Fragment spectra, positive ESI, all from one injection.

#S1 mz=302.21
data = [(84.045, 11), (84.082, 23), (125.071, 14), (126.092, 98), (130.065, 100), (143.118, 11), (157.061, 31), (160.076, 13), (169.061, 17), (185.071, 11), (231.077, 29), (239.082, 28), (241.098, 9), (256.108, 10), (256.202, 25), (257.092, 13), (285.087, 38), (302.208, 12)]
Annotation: By mass alone: 84.082 C5H10N+, 84.045 C4H6NO+. Commonly read as 84.082 (lysine or pipecolate immonium), though other structures fit. Formula: undetermined. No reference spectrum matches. tR 629 s.

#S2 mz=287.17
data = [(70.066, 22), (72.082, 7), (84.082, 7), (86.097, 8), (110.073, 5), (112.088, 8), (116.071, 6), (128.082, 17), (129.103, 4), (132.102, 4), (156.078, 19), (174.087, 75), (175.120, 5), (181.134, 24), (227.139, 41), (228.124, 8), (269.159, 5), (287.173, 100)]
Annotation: By mass alone: 116.071 C5H10NO2+, 86.097 C5H12N+, 84.082 C5H10N+, 72.082 C4H10N+, 70.066 C4H8N+. Commonly read as 70.066 (proline immonium), though other structures fit. Formula: undetermined. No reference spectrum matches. tR 631 s.

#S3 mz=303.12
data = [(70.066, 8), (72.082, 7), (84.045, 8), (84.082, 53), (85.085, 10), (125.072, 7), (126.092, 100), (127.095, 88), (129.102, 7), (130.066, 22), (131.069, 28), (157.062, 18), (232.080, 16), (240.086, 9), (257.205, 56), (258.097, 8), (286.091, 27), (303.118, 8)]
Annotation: C15H16N3O4+; most likely C15H15N3O4 as [M+H]+. No structure assigned. What was isolated is the M+1 isotope of that ion. Estimated probability 0.72. tR 631 s.

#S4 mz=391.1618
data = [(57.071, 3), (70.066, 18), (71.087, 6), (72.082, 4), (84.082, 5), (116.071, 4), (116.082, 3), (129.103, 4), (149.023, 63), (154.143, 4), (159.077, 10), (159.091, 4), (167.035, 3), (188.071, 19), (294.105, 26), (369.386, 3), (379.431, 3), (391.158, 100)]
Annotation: By mass alone: 116.071 C5H10NO2+, 84.082 C5H10N+, 72.082 C4H10N+, 71.087 C5H11+, 70.066 C4H8N+, 57.071 C4H9+. Commonly read as 70.066 (proline immonium), though other structures fit. Formula: undetermined. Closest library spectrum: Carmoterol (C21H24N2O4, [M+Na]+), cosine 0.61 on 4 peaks; too weak to name it. tR 632 s.

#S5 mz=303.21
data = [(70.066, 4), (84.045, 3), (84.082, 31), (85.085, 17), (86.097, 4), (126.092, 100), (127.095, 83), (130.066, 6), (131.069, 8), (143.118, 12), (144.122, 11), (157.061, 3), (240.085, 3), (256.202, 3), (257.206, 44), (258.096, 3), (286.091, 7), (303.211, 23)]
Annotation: Composition C14H28N3O4+; not identified further. What was isolated is the M+1 isotope of that ion. tR 633 s.

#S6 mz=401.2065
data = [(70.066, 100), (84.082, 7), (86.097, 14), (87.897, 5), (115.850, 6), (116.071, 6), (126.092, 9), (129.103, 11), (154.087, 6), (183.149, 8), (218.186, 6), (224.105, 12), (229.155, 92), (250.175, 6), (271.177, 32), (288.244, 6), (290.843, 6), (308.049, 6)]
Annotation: By mass alone: 116.071 C5H10NO2+, 86.097 C5H12N+, 84.082 C5H10N+, 70.066 C4H8N+. Commonly read as 70.066 (proline immonium), though other structures fit. Formula: undetermined. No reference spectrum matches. tR 634 s.

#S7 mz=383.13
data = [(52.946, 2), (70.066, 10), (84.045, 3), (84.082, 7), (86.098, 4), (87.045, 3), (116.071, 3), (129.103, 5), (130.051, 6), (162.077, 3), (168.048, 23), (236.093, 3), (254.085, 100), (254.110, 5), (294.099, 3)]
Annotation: By mass alone: 84.082 C5H10N+, 70.066 C4H8N+. Formula: undetermined. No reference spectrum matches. tR 635 s.

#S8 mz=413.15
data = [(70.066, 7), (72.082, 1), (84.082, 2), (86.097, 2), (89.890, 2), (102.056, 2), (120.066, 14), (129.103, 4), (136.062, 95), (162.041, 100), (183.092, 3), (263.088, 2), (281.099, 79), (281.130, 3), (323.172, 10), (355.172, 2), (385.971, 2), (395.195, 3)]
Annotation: Likely metal adduct ion. Estimated probability 0.58. tR 636 s.

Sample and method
Organism or sample type: Streptomyces coelicolor
Acquired on: Diones UltiMate 3000
Preparation in this study: Crude extracts of Streptomyces coelicolor analysed by UPLC-MS/MS on a Dionex UltiMate 3000 system.
Data set: Streptomyces data August 2019
Repository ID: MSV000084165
